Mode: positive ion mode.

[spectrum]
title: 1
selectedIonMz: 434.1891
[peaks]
112.1104 / 4
127.0863 / 6 <C6H11N2O+>
137.0454 / 4
151.0851 / 4 <C6H9N5+•>
159.0606 / 6
169.0971 / 13 <C8H13N2O2+>
183.1144 / 5
198.1586 / 4 <C10H20N3O+>
201.0684 / 8
434.1898 / 100 <C17H32N5O4S2+ (precursor)>
Assignment: Tentative composition C17H32N5O4S2+. Retention 32 s.

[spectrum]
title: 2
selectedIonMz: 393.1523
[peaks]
120.0804 / 23 <C8H10N+>
211.1439 / 11
216.0881 / 98
217.0935 / 19
230.1044 / 12 <C11H12N5O+>
240.0876 / 50
241.0907 / 14
279.1350 / 24
300.1100 / 39 <C14H14N5O3+ (loss of C2H7NO3)>
393.1511 / 100 <C16H21N6O6+ (precursor)>
Assignment: [M+H]+ of C16H20N6O6; best candidate, uncertain: COC(=O)NC(C(=O)OC)C(O)Cc1c(C)nc2n(C)c3nc[nH]c3c(=O)n12. Retention 197 s.
Ranked candidates for C16H20N6O6 [M+H]+: COC(=O)NC(C(=O)OC)C(O)Cc1c(C)nc2n(C)c3nc[nH]c3c(=O)n12 (0.50); none of these (0.50)

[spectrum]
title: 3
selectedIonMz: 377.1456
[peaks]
120.0803 / 9 <C8H10N+>
136.0752 / 11 <C8H10NO+>
156.0811 / 5 <C11H10N+>
172.0862 / 9 <C10H10N3+>
200.0796 / 5 <C8H12N2O4+•>
203.0786 / 6
214.1193 / 8 <C9H16N3O3+>
216.0774 / 6 <C11H10N3O2+>
243.0867 / 31
377.1448 / 100 <C17H21N4O6+ (precursor)>
Assignment: [M+H]+ of C17H20N4O6; best candidate, uncertain: Riboflavin, Cc1cc2nc3c(=O)[nH]c(=O)nc-3n(CC(O)C(O)C(O)CO)c2cc1C. Likely class: Pteridines and derivatives. Retention 198 s.
Ranked candidates for C17H20N4O6 [M+H]+: Riboflavin, Cc1cc2nc3c(=O)[nH]c(=O)nc-3n(CC(O)C(O)C(O)CO)c2cc1C (0.67); Cc1cc2nc3[nH]c(=O)n(CC(O)C(O)C(O)CO)c(=O)c3nc2cc1C (0.07); Cc1cc2nc(-c3nnco3)c(=O)n(CC(O)C(O)C(O)CO)c2cc1C (0.07); Cc1cccc2c1nc1c(=O)n(C)c(=O)nc-1n2CC(O)C(O)C(O)CO (0.05); none of these (0.14)

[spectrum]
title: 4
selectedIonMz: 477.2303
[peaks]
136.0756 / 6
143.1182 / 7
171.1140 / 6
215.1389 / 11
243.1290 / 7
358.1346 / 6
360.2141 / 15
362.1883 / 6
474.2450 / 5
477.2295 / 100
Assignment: Tentative composition C20H38NaO11+. This ion alone may not settle the call. Retention 198 s.

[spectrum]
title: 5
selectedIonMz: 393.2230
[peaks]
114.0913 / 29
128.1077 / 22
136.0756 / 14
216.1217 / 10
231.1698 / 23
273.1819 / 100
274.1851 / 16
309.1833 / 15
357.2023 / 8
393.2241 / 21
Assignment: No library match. No confident formula. Losses from the precursor: C6H10O5 to 231.1698. Low-mass fragments fit 128.1077 C7H14NO+. Retention 208 s.

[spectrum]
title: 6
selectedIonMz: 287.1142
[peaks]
145.0752 / 11 <C9H9N2+>
172.0878 / 19 <C10H10N3+>
173.1063 / 25 <C11H13N2+>
198.0648 / 10 <C11H8N3O+ (loss of C3H7NO2)>
201.1067 / 6
216.0770 / 12 <C11H10N3O2+ (loss of C3H5NO)>
216.1090 / 5
243.0869 / 14 <C12H11N4O2+ (loss of C2H4O)>
269.1740 / 14
287.1147 / 100 <C14H15N4O3+ (precursor)>
Assignment: [M+H]+ of C14H14N4O3, probably 10-(2-hydroxyethyl)-7,8-dimethylbenzo[g]pteridine-2,4-dione, Cc1cc2nc3c(=O)[nH]c(=O)nc-3n(CCO)c2cc1C. Likely class: Pteridines and derivatives. Retention 208 s.
Ranked candidates for C14H14N4O3 [M+H]+: 10-(2-hydroxyethyl)-7,8-dimethylbenzo[g]pteridine-2,4-dione, Cc1cc2nc3c(=O)[nH]c(=O)nc-3n(CCO)c2cc1C (0.73); none of these (0.27)

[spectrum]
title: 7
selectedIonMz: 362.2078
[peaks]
156.1024 / 32 <C8H14NO2+>
183.1103 / 16
200.1393 / 27 <C9H18N3O2+>
201.1238 / 100 <C9H17N2O3+>
215.1367 / 24
216.1131 / 14 <C12H14N3O+>
229.1198 / 21 <C10H17N2O4+>
244.1088 / 18 <C13H14N3O2+>
263.1413 / 18 <C17H17N3+•>
362.2093 / 22 <C19H28N3O4+ (precursor)>
Assignment: Tentative composition C19H28N3O4+. Retention 210 s.

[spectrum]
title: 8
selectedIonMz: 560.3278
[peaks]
99.0432 / 6 <C5H7O2+>
133.0859 / 17 <C6H13O3+>
155.0709 / 10 <C8H11O3+>
177.1133 / 7 <C8H17O4+>
215.1348 / 6
229.1571 / 6 <C16H21O+>
543.3003 / 100 <C24H47O13+ (loss of NH3)>
544.3036 / 26
545.3065 / 10
560.3272 / 59 <C24H50NO13+ (precursor)>
Assignment: Tentative composition C24H50NO13+. Retention 211 s.
Ranked candidates for C24H46O13 [M+NH4]+: OCCOCCOCCOCCOCCOC1COC2C(OCCOCCOCCOCCO)COC12 (in silico) (0.09); OCCOCCOCCOCCOCCOC=COC=COCCOCCOCCOCCOCCO (in silico) (0.04); O=C(O)CCCCC(=O)OCCOCCOCCOCCOCCOCCOCCOCCOCCO (0.03); none of these (0.84)

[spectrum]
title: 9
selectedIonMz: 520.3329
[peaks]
133.0865 / 16 <C6H13O3+ (piece *CCOCCOCCO)>
177.1125 / 16 <C8H17O4+ (piece *CCOCCOCCOCCO)>
221.1379 / 10 <C10H21O5+ (piece *CCOCCOCCOCCOCCO)>
229.1546 / 11
265.1635 / 6 <C12H25O6+ (piece *CCOCCOCCOCCOCCOCCO)>
327.2024 / 5 <C14H31O8+ (piece *OCCOCCOCCOCCOCCOCCOCCO)>
503.3057 / 100 <C22H47O12+ (loss of NH3)>
504.3086 / 28
505.3146 / 7
520.3342 / 59 <C22H50NO12+ (precursor)>
Assignment: [M+NH4]+ of C22H46O12, probably undecaethylene glycol, OCCOCCOCCOCCOCCOCCOCCOCCOCCOCCOCCO. Likely class: Organooxygen compounds. Retention 212 s.
Ranked candidates for C22H46O12 [M+NH4]+: undecaethylene glycol, OCCOCCOCCOCCOCCOCCOCCOCCOCCOCCOCCO (0.80); none of these (0.20)

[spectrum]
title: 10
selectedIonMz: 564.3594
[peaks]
133.0863 / 17 <C6H13O3+ (piece *CCOCCOCCO)>
177.1126 / 22 <C8H17O4+ (piece *CCOCCOCCOCCO)>
221.1377 / 10 <C10H21O5+ (piece *CCOCCOCCOCCOCCO)>
265.1644 / 9 <C12H25O6+ (piece *CCOCCOCCOCCOCCOCCO)>
309.1918 / 5 <C14H29O7+ (piece *CCOCCOCCOCCOCCOCCOCCO)>
503.3040 / 5 <C22H47O12+ (piece *OCCOCCOCCOCCOCCOCCOCCOCCOCCOCCOCCO)>
547.3327 / 100 <C24H51O13+ (loss of NH3)>
548.3343 / 34
549.3343 / 8
564.3575 / 98 <C24H54NO13+ (precursor)>
Assignment: [M+NH4]+ of C24H50O13, probably dodecaethylene glycol, OCCOCCOCCOCCOCCOCCOCCOCCOCCOCCOCCOCCO. Likely class: Organooxygen compounds. Retention 216 s.
Ranked candidates for C24H50O13 [M+NH4]+: dodecaethylene glycol, OCCOCCOCCOCCOCCOCCOCCOCCOCCOCCOCCOCCO (0.79); none of these (0.21)

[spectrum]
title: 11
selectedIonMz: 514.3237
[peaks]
187.1079 / 100 <C8H15N2O3+>
188.1086 / 10
197.1290 / 6 <C10H17N2O2+>
215.1389 / 6 <C10H19N2O3+>
300.1920 / 16 <C14H26N3O4+>
301.1933 / 3
310.2094 / 8 <C11H28N5O5+>
311.2154 / 3
326.2429 / 4
514.3227 / 19 <C24H44N5O7+ (precursor)>
Assignment: Ion C24H44N5O7+, likely [M+H]+ of C24H43N5O7; structure open. Retention 217 s.

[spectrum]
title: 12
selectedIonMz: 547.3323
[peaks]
131.0719 / 13
133.0861 / 65 <C6H13O3+>
175.0968 / 13 <C8H15O4+>
177.1115 / 74 <C8H17O4+>
221.1386 / 32 <C10H21O5+>
265.1641 / 13 <C12H25O6+>
327.1993 / 13 <C14H31O8+>
415.2440 / 13
503.3073 / 16 <C22H47O12+ (loss of C2H4O)>
547.3300 / 100 <C24H51O13+ (precursor)>
Assignment: Tentative composition C24H51O13+. Likely class: Organooxygen compounds. Retention 217 s.

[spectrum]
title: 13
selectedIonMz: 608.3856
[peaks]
133.0864 / 15 <C6H13O3+ (piece *CCOCCOCCO)>
177.1124 / 11 <C8H17O4+ (piece *CCOCCOCCOCCO)>
221.1395 / 5 <C10H21O5+ (piece *CCOCCOCCOCCOCCO)>
265.1639 / 4 <C12H25O6+ (piece *CCOCCOCCOCCOCCOCCO)>
309.1897 / 4 <C14H29O7+ (piece *CCOCCOCCOCCOCCOCCOCCO)>
397.2387 / 3
591.3580 / 56 <C26H55O14+ (loss of NH3)>
592.3594 / 16
593.3638 / 4
608.3848 / 100 <C26H58NO14+ (precursor)>
Assignment: [M+NH4]+ of C26H54O14, probably HO-PEG13-OH, OCCOCCOCCOCCOCCOCCOCCOCCOCCOCCOCCOCCOCCO. Retention 221 s.
Ranked candidates for C26H54O14 [M+NH4]+: HO-PEG13-OH, OCCOCCOCCOCCOCCOCCOCCOCCOCCOCCOCCOCCOCCO (0.73); none of these (0.27)

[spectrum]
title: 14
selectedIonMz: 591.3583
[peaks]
133.0863 / 41 <C6H13O3+ (piece *CCOCCOCCO)>
177.1123 / 50 <C8H17O4+ (piece *CCOCCOCCOCCO)>
178.1133 / 9
221.1367 / 25 <C10H21O5+ (piece *CCOCCOCCOCCOCCO)>
265.1653 / 18 <C12H25O6+ (piece *CCOCCOCCOCCOCCOCCO)>
353.2155 / 9 <C16H33O8+ (piece *CCOCCOCCOCCOCCOCCOCCOCCO)>
371.2286 / 9 <C16H35O9+ (piece *OCCOCCOCCOCCOCCOCCOCCOCCO)>
503.3029 / 10 <C22H47O12+ (piece *OCCOCCOCCOCCOCCOCCOCCOCCOCCOCCOCCO)>
547.3318 / 12 <C24H51O13+ (loss of C2H4O)>
591.3591 / 100 <C26H55O14+ (precursor)>
Assignment: [M+H]+ of C26H54O14, probably HO-PEG13-OH, OCCOCCOCCOCCOCCOCCOCCOCCOCCOCCOCCOCCOCCO. Likely class: Organooxygen compounds. Retention 221 s.
Ranked candidates for C26H54O14 [M+H]+: HO-PEG13-OH, OCCOCCOCCOCCOCCOCCOCCOCCOCCOCCOCCOCCOCCO (0.85); none of these (0.15)

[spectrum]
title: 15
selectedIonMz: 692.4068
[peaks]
99.0432 / 7 <C5H7O2+>
111.0433 / 7 <C6H7O2+>
125.0598 / 4 <C7H9O2+>
133.0855 / 20 <C6H13O3+>
155.0696 / 9 <C8H11O3+>
177.1115 / 6 <C8H17O4+>
675.3790 / 60 <C30H59O16+ (loss of NH3)>
676.3818 / 15
677.3822 / 6
692.4050 / 100 <C30H62NO16+ (precursor)>
Assignment: Ion C30H62NO16+, likely [M+NH4]+ of C30H58O16; structure open. Retention 223 s.
Ranked candidates for C30H58O16 [M+NH4]+: OCCOCCOCCOCCOCCOCCOC1COC2C(OCCOCCOCCOCCOCCOCCO)COC12 (in silico) (0.08); O=C(O)CCCCC(=O)OCCOCCOCCOCCOCCOCCOCCOCCOCCOCCOCCOCCO (0.04); O=C(CCCCC(=O)OCCOCCOCCOCCOCCOCCO)OCCOCCOCCOCCOCCOCCO (in silico) (0.03); none of these (0.85)

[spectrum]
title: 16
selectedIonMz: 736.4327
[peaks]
99.0443 / 5 <C5H7O2+>
111.0427 / 5
131.0697 / 3 <C6H11O3+>
133.0863 / 16 <C6H13O3+>
155.0700 / 7 <C8H11O3+>
177.1113 / 5 <C8H17O4+>
719.4066 / 36 <C32H63O17+ (loss of NH3)>
720.4059 / 13 <C31H62NO17+ (loss of CH4)>
721.4095 / 3
736.4319 / 100 <C32H66NO17+ (precursor)>
Assignment: Tentative composition C32H66NO17+. Retention 226 s.

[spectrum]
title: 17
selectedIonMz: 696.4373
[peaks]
131.0707 / 4 <C6H11O3+>
133.0872 / 16
177.1121 / 4 <C8H17O4+>
221.1355 / 5
265.1640 / 3 <C12H25O6+>
441.2700 / 3
679.4105 / 35 <C30H63O16+ (loss of NH3)>
680.4118 / 11
693.4062 / 3
696.4376 / 100 <C30H66NO16+ (precursor)>
Assignment: Tentatively HO-PEG15-OH, OCCOCCOCCOCCOCCOCCOCCOCCOCCOCCOCCOCCOCCOCCOCCO or a related isomer (C30H62O16, [M+NH4]+). This scan alone may not settle the call. Retention 228 s.
Ranked candidates for C30H62O16 [M+NH4]+: HO-PEG15-OH, OCCOCCOCCOCCOCCOCCOCCOCCOCCOCCOCCOCCOCCOCCOCCO (0.28); none of these (0.72)

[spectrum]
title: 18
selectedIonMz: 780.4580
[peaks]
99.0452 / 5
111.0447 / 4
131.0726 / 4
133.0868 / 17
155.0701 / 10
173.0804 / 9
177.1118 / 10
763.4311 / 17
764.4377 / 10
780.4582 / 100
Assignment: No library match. No confident formula. Losses from the precursor: NH3 to 763.4311. Low-mass fragments fit 111.0447 C6H7O2+, 99.0452 C5H7O2+. Retention 229 s.

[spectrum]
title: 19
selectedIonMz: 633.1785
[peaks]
153.0197 / 12
201.1231 / 6
219.0144 / 6 <C7H7O8+>
229.1570 / 7
303.0883 / 14 <C16H15O6+>
331.0994 / 8 <C12H20NaO9+>
332.1040 / 7
615.3130 / 6
630.6751 / 9
633.1790 / 100 <C28H34NaO15+ (precursor)>
Assignment: Tentative composition C28H34NaO15+. Retention 235 s.
Ranked candidates for C28H34O15 [M+Na]+: Clematin, COc1cc(C2CC(=O)c3c(O)cc(OC4OC(COC5OC(C)C(O)C(O)C5O)C(O)C(O)C4O)cc3O2)ccc1O (0.10); Hesperidin, COc1ccc(C2CC(=O)c3c(O)cc(OC4OC(COC5OC(C)C(O)C(O)C5O)C(O)C(O)C4O)cc3O2)cc1O (0.06); Neohesperidin, COc1ccc(C2CC(=O)c3c(O)cc(OC4OC(CO)C(O)C(O)C4OC4OC(C)C(O)C(O)C4O)cc3O2)cc1O (0.04); none of these (0.80)

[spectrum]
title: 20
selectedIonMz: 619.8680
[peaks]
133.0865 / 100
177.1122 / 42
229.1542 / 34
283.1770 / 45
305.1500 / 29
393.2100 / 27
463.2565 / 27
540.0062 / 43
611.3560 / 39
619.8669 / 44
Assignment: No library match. No confident formula. Low-mass fragments fit 133.0865 C6H13O3+. Possible markers: 133.0865 (polyethylene glycol unit). Retention 240 s.

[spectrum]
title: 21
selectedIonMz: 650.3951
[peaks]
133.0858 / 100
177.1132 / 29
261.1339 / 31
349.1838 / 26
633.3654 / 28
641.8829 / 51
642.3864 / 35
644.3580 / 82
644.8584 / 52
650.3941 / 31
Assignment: Tentative composition C28H60NO15+. This ion alone may not settle the call. Retention 241 s.

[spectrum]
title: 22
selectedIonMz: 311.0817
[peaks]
108.0442 / 21 <C6H6NO+>
141.0534 / 7 <C5H7N3O2+•>
154.0606 / 8 <C6H8N3O2+ (piece *Nc1cc(OC)nc(OC)n1)>
156.0115 / 16 <C6H6NO2S+ (piece *S(=O)(=O)c1ccc(N)cc1)>
156.0768 / 46 <C6H10N3O2+ (piece *Nc1cc(OC)nc(OC)n1)>
173.0581 / 6 <C9H7N3O+•>
218.0220 / 10 <C6H8N3O4S+ (piece *S(=O)(=O)Nc1cc(OC)nc(OC)n1)>
230.0793 / 5
245.1048 / 6 <C12H13N4O2+ (loss of H2O2S)>
311.0815 / 100 <C12H15N4O4S+ (precursor)>
Assignment: [M+H]+ of C12H14N4O4S, probably Sulfadimethoxine, COc1cc(NS(=O)(=O)c2ccc(N)cc2)nc(OC)n1. Likely class: Benzene and substituted derivatives. Retention 256 s.
Ranked candidates for C12H14N4O4S [M+H]+: Sulfadimethoxine, COc1cc(NS(=O)(=O)c2ccc(N)cc2)nc(OC)n1 (0.77); sulphamoprine, COc1cc(OC)nc(NS(=O)(=O)c2ccc(N)cc2)n1 (0.09); Sulfadoxine, COc1ncnc(NS(=O)(=O)c2ccc(N)cc2)c1OC (0.05); none of these (0.09)

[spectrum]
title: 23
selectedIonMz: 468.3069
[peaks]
110.0713 / 15 <C5H8N3+>
156.0763 / 18 <C6H10N3O2+>
159.0927 / 6 <C10H11N2+>
205.0872 / 6 <C12H13O3+>
299.2387 / 4 <C21H31O+>
395.2947 / 5
422.2995 / 6 <C23H40N3O4+ (loss of CH2O2)>
423.3094 / 5 <C23H41N3O4+•>
466.2826 / 5
468.3064 / 100 <C24H42N3O6+ (precursor)>
Assignment: Tentative composition C24H42N3O6+. Retention 256 s.
Ranked candidates for C24H41N3O6 [M+H]+: CCCCCCCCC1OOC(CCCCCCCC(=O)NC(Cc2cnc[nH]2)C(=O)O)O1 (in silico) (0.11); none of these (0.89)

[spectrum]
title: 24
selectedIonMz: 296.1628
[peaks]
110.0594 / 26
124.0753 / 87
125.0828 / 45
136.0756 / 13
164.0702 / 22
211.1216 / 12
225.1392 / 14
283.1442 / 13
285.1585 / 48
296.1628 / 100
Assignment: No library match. No confident formula. Retention 260 s.

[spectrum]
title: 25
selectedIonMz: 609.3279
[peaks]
124.0764 / 16 <C7H10NO+>
133.0825 / 5
180.1020 / 100 <C10H14NO2+>
181.1033 / 10
287.1369 / 7
303.1701 / 63 <C17H23N2O3+>
304.1743 / 18
484.2430 / 14 <C26H34N3O6+>
606.3351 / 6
609.3257 / 23 <C33H45N4O7+ (precursor)>
Assignment: Ion C33H45N4O7+, likely [M+H]+ of C33H44N4O7; structure open. Likely class: Tetrapyrroles and derivatives. Retention 274 s.
Ranked candidates for C33H44N4O7 [M+H]+: CCC1=C(C)C(Cc2[nH]c(Cc3[nH]c(CC4NC(=O)C(C)=C4CCO)c(C)c3CCC(=O)O)c(CCC(=O)O)c2C)NC1=O (0.30); CC=C1C(=O)NC(Cc2[nH]c(Cc3[nH]c(=CC4NC(=O)C(C)C4CC)c(=CO)c3CCC(=O)O)c(CCC(=O)O)c2C)C1C (0.04); CCC1C(=O)NC(Cc2[nH]c(Cc3[nH]c(C=C4NC(=O)C(C)C4CC)c(C)c3CCC(=O)O)c(CCC(=O)O)c2C)C1=CO (0.04); none of these (0.62)

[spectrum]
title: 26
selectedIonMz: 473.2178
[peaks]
145.0638 / 12 <C10H9O+>
199.1117 / 11 <C14H15O+>
207.1141 / 11
235.1138 / 9
349.1782 / 13 <C23H25O3+>
367.1913 / 13 <C23H27O4+>
379.1536 / 10 <C23H23O5+ (loss of C3H10O3)>
437.1964 / 10 <C26H29O6+ (loss of 2 H2O)>
455.2055 / 17 <C26H31O7+ (loss of H2O)>
473.2164 / 100 <C26H33O8+ (precursor)>
Assignment: Tentative composition C26H33O8+. Retention 280 s.
Ranked candidates for C26H32O8 [M+H]+: Obacunoic acid, CC(C)(O)C1CC(=O)C2(C)C(CCC3(C)C(c4ccoc4)OC(=O)C4OC432)C1(C)C=CC(=O)O (0.08); deoxylimonoic acid, CC1=C2CC(=O)OC(c3ccoc3)C2(C)CCC1C12COC(=O)CC1OC(C)(C)C2CC(=O)O (0.08); 19-Oxocinobufotalin, CC(=O)OC1C(c2ccc(=O)oc2)C2(C)CCC3C(CCC4(O)CC(O)CCC34C=O)C23OC13 (0.04); none of these (0.80)

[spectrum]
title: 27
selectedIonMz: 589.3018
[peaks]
333.1826 / 12
343.1651 / 16 <C19H23N2O4+>
346.1918 / 20 <C22H24N3O+>
348.2069 / 25 <C22H26N3O+>
392.1967 / 13 <C23H26N3O3+>
406.2122 / 19 <C24H28N3O3+>
464.2171 / 32 <C26H30N3O5+>
465.2236 / 21 <C28H33O6+>
466.2312 / 18 <C26H32N3O5+>
589.3022 / 100 <C33H41N4O6+ (precursor)>
Assignment: Ion C33H41N4O6+, likely [M+H]+ of C33H40N4O6; structure open. Likely class: Tetrapyrroles and derivatives. Retention 280 s.
Ranked candidates for C33H40N4O6 [M+H]+: CC=C1C(=CC2=NC(=Cc3[nH]c(CC4NC(=O)C(CC)=C4C)c(C)c3CCC(=O)O)C(CCC(=O)O)=C2C)NC(=O)C1C (in silico) (0.13); none of these (0.87)

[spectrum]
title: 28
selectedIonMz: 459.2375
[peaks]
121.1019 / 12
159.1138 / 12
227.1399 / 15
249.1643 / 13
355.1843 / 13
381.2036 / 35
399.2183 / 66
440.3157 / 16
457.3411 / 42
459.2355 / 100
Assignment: Tentative composition C26H35O7+. Retention 282 s.

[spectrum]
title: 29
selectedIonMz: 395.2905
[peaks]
147.0792 / 8 <C10H11O+>
151.0749 / 7 <C9H11O2+>
163.0776 / 9
175.0735 / 7
359.2701 / 27 <C22H35N2O2+ (loss of 2 H2O)>
360.2636 / 7
377.2797 / 98 <C22H37N2O3+ (loss of H2O)>
378.2829 / 19
379.2877 / 9
395.2896 / 100 <C22H39N2O4+ (precursor)>
Assignment: Tentative composition C22H39N2O4+. This ion alone may not settle the call. Retention 288 s.

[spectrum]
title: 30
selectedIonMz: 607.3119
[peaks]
148.0756 / 64 <C9H10NO+>
149.0794 / 11
166.0865 / 100 <C9H12NO2+>
167.0901 / 13
180.1024 / 28 <C10H14NO2+>
273.1576 / 13
291.1699 / 74 <C16H23N2O3+>
292.1722 / 30
303.1693 / 10 <C17H23N2O3+>
607.3110 / 60 <C33H43N4O7+ (precursor)>
Assignment: Tentative composition C33H43N4O7+. Likely class: Tetrapyrroles and derivatives. Retention 290 s.

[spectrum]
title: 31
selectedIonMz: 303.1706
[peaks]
124.0785 / 6
162.0911 / 6 <C10H12NO+>
213.1047 / 8
215.1174 / 10 <C13H15N2O+ (loss of C4H8O2)>
215.1543 / 7 <C14H19N2+ (loss of C3H4O3)>
228.1283 / 7
230.1405 / 11 <C14H18N2O+•>
243.1476 / 44 <C15H19N2O+ (loss of C2H4O2)>
244.1526 / 8
303.1694 / 100 <C17H23N2O3+ (precursor)>
Assignment: Tentatively CCC1=C(C)C(=O)NC1=Cc1[nH]c(C)c(CCC(=O)O)c1C or a related isomer (C17H22N2O3, [M+H]+). Likely class: Tetrapyrroles and derivatives. Retention 294 s.
Ranked candidates for C17H22N2O3 [M+H]+: CCC1=C(C)C(=O)NC1=Cc1[nH]c(C)c(CCC(=O)O)c1C (0.20); CCC1=C(CC)C(=Cc2[nH]cc(CCC(=O)O)c2C)NC1=O (0.04); CCC1=C(C)C(=O)NC1=Cc1cc(C)c(CCCC(=O)O)[nH]1 (0.03); none of these (0.73)

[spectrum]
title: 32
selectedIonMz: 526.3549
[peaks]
149.1322 / 19 <C11H17+>
161.1362 / 18 <C9H21S+>
203.1769 / 19
255.2123 / 26
351.3055 / 22
401.2851 / 24 <C26H41OS+>
490.3351 / 38 <C29H48NO3S+ (loss of 2 H2O)>
508.3428 / 95 <C29H50NO4S+ (loss of H2O)>
509.3466 / 33
526.3546 / 100 <C29H52NO5S+ (precursor)>
Assignment: Ion C29H52NO5S+, likely [M+H]+ of C29H51NO5S; structure open. Likely class: Steroids and steroid derivatives. Retention 302 s.

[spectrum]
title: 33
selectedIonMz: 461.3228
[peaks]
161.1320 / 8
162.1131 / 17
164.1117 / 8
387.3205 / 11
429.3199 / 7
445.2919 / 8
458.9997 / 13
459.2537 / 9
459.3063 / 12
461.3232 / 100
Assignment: The ion is C26H46NaO5+. This ion alone may not settle the call. Retention 304 s.

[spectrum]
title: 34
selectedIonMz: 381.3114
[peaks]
135.0809 / 21 <C9H11O+>
151.0734 / 24
163.0748 / 21 <C10H11O2+>
275.2002 / 13
292.2309 / 12
346.2708 / 18
363.3000 / 100 <C22H39N2O2+ (loss of H2O)>
364.3014 / 32
365.3070 / 10
381.3105 / 71 <C22H41N2O3+ (precursor)>
Assignment: Tentative composition C22H41N2O3+. This scan alone may not settle the call. Retention 305 s.

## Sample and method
Organism or sample type: Homo sapiens
Acquired on: maXis
Study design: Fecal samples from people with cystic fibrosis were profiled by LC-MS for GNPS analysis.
Material: feces
Clinical group: cystic fibrosis
Study: CF Fecal study
Accession: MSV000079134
